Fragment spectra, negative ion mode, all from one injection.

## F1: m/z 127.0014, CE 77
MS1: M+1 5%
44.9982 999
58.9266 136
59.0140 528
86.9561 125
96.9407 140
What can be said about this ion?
Probably not a sample metabolite as such: salt cluster ion, C3H4O4Na-. Estimated probability 0.97. It comes off at 764 s.

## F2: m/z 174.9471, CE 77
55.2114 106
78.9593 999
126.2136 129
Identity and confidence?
Ion formula probably CH4O6PS-. This scan alone may not settle the call. Estimated probability 0.70. It comes off at 769 s.
Peak assignments: 78.9593 O3P- (loss of CH4O3S)

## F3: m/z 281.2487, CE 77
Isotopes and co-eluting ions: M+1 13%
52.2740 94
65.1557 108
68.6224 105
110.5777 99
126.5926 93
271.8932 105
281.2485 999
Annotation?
Ion formula C18H33O2-; adduct and structure open. This scan alone may not settle the call. It comes off at 764 s.

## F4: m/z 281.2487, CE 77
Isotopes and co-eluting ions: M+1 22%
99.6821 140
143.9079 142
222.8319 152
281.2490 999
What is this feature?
Ion formula C18H33O2-; adduct and structure open. This scan alone may not settle the call. It comes off at 768 s.

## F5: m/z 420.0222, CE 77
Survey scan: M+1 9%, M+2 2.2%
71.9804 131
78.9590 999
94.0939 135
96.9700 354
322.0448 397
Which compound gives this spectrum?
Tentative formulas, best first: C9H16N3O12P2- (score 0.52, explains 75%). The first would be C9H17N3O12P2 as [M-H]-. Under C9H16N3O12P2-: fragments: 322.0448 C9H13N3O8P-, 96.9700 H2O4P-, 78.9590 O3P-. Losses from the precursor: H3PO4 to 322.0448. It comes off at 768 s.

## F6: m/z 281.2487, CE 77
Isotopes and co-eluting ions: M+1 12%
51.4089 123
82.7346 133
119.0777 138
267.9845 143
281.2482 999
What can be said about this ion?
Ion formula probably C18H33O2-. This scan alone may not settle the call. It comes off at 772 s.

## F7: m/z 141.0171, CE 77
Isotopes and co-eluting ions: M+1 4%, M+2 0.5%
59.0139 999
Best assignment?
Ion formula probably C4H6NaO4-. Another ion of the same compound would help confirm this. Estimated probability 0.85. It comes off at 762 s.
Peak assignments: 59.0139 C2H3O2- (loss of C2H3NaO2)

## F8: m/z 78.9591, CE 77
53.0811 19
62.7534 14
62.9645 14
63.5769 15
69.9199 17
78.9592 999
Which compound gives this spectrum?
Ion formula probably CClO2-. This scan alone may not settle the call. It comes off at 766 s.

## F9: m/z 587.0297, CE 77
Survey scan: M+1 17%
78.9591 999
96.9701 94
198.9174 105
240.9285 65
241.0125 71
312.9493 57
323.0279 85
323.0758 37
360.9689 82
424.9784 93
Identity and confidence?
Likely Uridine diphosphate glucose, O=c1nc(O)ccn1C1OC(COP(=O)(O)OP(=O)(O)OC2OC(CO)C(O)C(O)C2O)C(O)C1O or a close isomer (C15H24N2O17P2, [M+Na-2H]-). Likely class: Pyrimidine nucleotides. Another ion of the same compound would help confirm this. Estimated probability 0.82. It comes off at 763 s.
Peak assignments: 78.9591 O3P- | 96.9701 H2O4P- | 240.9285 C2H4NaO8P2- | 312.9493 C5H8NaO10P2- | 424.9784 C9H12N2NaO12P2-

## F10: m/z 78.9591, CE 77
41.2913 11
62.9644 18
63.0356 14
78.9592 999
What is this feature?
Ion formula probably CClO2-. This scan alone may not settle the call. It comes off at 763 s.

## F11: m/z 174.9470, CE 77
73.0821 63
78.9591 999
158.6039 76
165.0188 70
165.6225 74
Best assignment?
Ion formula probably CH4O6PS-. This scan alone may not settle the call. Estimated probability 0.70. It comes off at 764 s.
Peak assignments: 78.9591 O3P- (loss of CH4O3S)

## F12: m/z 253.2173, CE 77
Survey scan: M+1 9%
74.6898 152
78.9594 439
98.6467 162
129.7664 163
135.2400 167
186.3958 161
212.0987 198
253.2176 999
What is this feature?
Ion formula C16H29O2-; adduct and structure open. This scan alone may not settle the call. Much of the strong signal is not assigned to this ion. It comes off at 761 s.

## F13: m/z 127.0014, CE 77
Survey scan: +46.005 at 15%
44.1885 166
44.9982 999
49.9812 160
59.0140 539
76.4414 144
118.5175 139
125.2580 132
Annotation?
Probably not a sample metabolite as such: salt cluster ion, C3H4O4Na-. This scan alone may not settle the call. Estimated probability 0.94. It comes off at 761 s.

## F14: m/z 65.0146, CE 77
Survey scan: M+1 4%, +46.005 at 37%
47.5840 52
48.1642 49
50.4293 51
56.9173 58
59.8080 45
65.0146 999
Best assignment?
Ion formula probably C3HN2-. This scan alone may not settle the call. It comes off at 772 s.

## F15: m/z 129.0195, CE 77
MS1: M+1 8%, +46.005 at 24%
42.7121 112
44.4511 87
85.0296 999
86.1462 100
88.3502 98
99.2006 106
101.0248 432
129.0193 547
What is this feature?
Ion C5H5O4-, likely [M-H]- of C5H6O4; structure open. Estimated probability 0.97. It comes off at 768 s.
Peak assignments: 85.0296 C4H5O2- (loss of CO2) | 101.0248 C4H5O3- (loss of CO) | 129.0193 C5H5O4- (precursor)
Chance of each structure for C5H6O4 [M-H]-: 2,5-dioxopentanoic acid, O=CCCC(=O)C(=O)O (0.10) | Acetylpyruvic acid, CC(=O)CC(=O)C(=O)O (0.04) | none of these (0.86)

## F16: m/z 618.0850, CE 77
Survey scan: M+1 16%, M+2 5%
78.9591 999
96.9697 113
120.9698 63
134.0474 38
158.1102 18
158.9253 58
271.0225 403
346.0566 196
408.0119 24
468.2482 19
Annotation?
Likely ADP-glycero-manno-heptose, Nc1ncnc2c1ncn2C1OC(COP(=O)(O)OP(=O)(O)OC2OC(C(O)CO)C(O)C(O)C2O)C(O)C1O or a close isomer (C17H27N5O16P2, [M-H]-). Likely class: Purine nucleotides. Estimated probability 0.78. It comes off at 763 s.
Peak assignments: 78.9591 O3P- | 96.9697 H2O4P- | 120.9698 C2H2O4P-
Chance of each structure for C17H27N5O16P2 [M-H]-: ADP-glycero-manno-heptose, Nc1ncnc2c1ncn2C1OC(COP(=O)(O)OP(=O)(O)OC2OC(C(O)CO)C(O)C(O)C2O)C(O)C1O (0.78) | none of these (0.22)

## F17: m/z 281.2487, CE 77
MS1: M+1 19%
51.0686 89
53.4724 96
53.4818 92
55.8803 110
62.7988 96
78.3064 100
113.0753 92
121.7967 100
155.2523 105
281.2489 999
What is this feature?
Ion formula C18H33O2-; adduct and structure open. This scan alone may not settle the call. It comes off at 760 s.

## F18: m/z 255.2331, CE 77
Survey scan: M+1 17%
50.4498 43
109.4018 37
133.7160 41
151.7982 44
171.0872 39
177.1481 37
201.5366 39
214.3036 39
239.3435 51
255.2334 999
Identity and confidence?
Ion formula C16H31O2-; adduct and structure open. This scan alone may not settle the call. It comes off at 772 s.

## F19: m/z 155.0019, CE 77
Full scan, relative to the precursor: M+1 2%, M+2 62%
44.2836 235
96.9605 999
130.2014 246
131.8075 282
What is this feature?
Ion C3H7O5S-, likely [M-H]- of C3H8O5S; structure open. This scan alone may not settle the call. Estimated probability 0.80. It comes off at 769 s.
Peak assignments: 96.9605 HO4S- (loss of C3H6O)

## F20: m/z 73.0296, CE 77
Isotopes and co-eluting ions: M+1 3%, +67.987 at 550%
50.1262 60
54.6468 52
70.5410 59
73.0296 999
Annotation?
Ion formula C3H5O2-; adduct and structure open. This scan alone may not settle the call. It comes off at 771 s.

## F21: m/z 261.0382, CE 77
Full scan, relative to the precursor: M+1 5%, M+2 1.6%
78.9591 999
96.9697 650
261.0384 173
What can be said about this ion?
[M-H]- of C6H15O9P, probably Sorbitol-6-phosphate, O=P(O)(O)OCC(O)C(O)C(O)C(O)CO. Estimated probability 0.79. It comes off at 771 s.
Peak assignments: 78.9591 O3P- metaphosphate | 96.9697 H2O4P- dihydrogen phosphate | 261.0384 C6H14O9P- (precursor)
Chance of each structure for C6H15O9P [M-H]-: Sorbitol-6-phosphate, O=P(O)(O)OCC(O)C(O)C(O)C(O)CO (0.79) | none of these (0.21)

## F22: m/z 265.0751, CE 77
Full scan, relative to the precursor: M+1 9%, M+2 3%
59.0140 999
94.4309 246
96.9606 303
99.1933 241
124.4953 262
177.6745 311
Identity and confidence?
Ion C10H17O6S-, likely [M-H]- of C10H18O6S; structure open. This scan alone may not settle the call. Estimated probability 0.74. It comes off at 766 s.
Peak assignments: 59.0140 C2H3O2- | 96.9606 HO4S-

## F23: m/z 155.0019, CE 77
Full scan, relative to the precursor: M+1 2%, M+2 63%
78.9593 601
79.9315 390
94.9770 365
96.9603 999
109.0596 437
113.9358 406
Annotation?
Ion formula probably C3H7O5S-. Much of the strong signal is not assigned to this ion. It comes off at 762 s.

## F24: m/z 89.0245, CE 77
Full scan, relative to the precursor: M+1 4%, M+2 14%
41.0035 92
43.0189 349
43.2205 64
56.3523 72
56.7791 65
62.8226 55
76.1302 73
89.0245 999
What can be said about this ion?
Ion formula C3H5O3-; adduct and structure open. Estimated probability 1.00. It comes off at 761 s.
Peak assignments: 41.0035 C2HO- (loss of CH4O2) | 43.0189 C2H3O- (loss of CH2O2) | 89.0245 C3H5O3- (precursor)

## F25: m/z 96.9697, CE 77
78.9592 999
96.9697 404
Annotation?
Ion formula CH2ClO3-; adduct and structure open. This scan alone may not settle the call. Estimated probability 0.92. It comes off at 770 s.
Peak assignments: 78.9592 CClO2- (loss of H2O) | 96.9697 CH2ClO3- (precursor)
Chance of each structure for CH3ClO3 [M-H]-: chloromethanetriol, OC(O)(O)Cl (0.22) | none of these (0.78)

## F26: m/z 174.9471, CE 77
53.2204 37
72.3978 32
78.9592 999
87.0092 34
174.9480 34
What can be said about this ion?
Ion formula probably CH4O6PS-. This scan alone may not settle the call. Estimated probability 0.70. It comes off at 761 s.
Peak assignments: 78.9592 O3P- (loss of CH4O3S) | 174.9480 CH4O6PS- (precursor)

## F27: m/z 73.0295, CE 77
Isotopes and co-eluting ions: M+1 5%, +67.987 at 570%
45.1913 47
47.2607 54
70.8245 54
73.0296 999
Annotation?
Ion formula probably C3H5O2-. This scan alone may not settle the call. It comes off at 763 s.

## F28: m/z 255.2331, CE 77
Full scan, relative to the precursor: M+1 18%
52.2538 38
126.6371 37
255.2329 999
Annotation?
Ion formula C16H31O2-; adduct and structure open. This scan alone may not settle the call. It comes off at 769 s.

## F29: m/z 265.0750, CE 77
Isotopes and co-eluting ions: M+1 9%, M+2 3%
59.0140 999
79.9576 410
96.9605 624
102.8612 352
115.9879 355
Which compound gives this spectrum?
Ion formula probably C10H17O6S-. Estimated probability 0.62. It comes off at 762 s.
Peak assignments: 59.0140 C2H3O2- | 96.9605 HO4S-

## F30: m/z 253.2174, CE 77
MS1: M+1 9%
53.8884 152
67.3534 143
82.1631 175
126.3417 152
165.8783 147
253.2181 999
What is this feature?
Ion formula C16H29O2-; adduct and structure open. This scan alone may not settle the call. It comes off at 771 s.

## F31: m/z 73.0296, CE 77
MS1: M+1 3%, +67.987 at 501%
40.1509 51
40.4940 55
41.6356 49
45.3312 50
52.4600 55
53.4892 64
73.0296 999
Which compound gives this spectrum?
Ion formula C3H5O2-; adduct and structure open. This scan alone may not settle the call. It comes off at 767 s.

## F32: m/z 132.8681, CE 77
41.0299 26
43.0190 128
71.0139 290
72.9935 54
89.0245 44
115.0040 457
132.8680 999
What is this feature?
Not annotated. The spectrum may be mixed. It comes off at 766 s.

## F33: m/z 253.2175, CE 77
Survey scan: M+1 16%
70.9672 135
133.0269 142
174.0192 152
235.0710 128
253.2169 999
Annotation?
Ion formula C16H29O2-; adduct and structure open. It comes off at 766 s.

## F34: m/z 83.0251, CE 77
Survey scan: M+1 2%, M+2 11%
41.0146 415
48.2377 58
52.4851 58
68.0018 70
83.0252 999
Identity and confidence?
Ion C3H3N2O-, likely [M-H]- of C3H4N2O; structure open. Estimated probability 0.98. It comes off at 761 s.
Peak assignments: 68.0018 C2N2O-• | 83.0252 C3H3N2O- (precursor)
Chance of each structure for C3H4N2O [M-H]-: N-cyanoacetamide, CC(=O)NC#N (0.43) | none of these (0.57)

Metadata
Organism or sample type: Escherichia coli
Acquired on: Thermo Orbitrap Exploris 240
Time: 0 h
Strain: clinical isolate
Dose: 4x MIC
Material: bacterial cell pellet
Project: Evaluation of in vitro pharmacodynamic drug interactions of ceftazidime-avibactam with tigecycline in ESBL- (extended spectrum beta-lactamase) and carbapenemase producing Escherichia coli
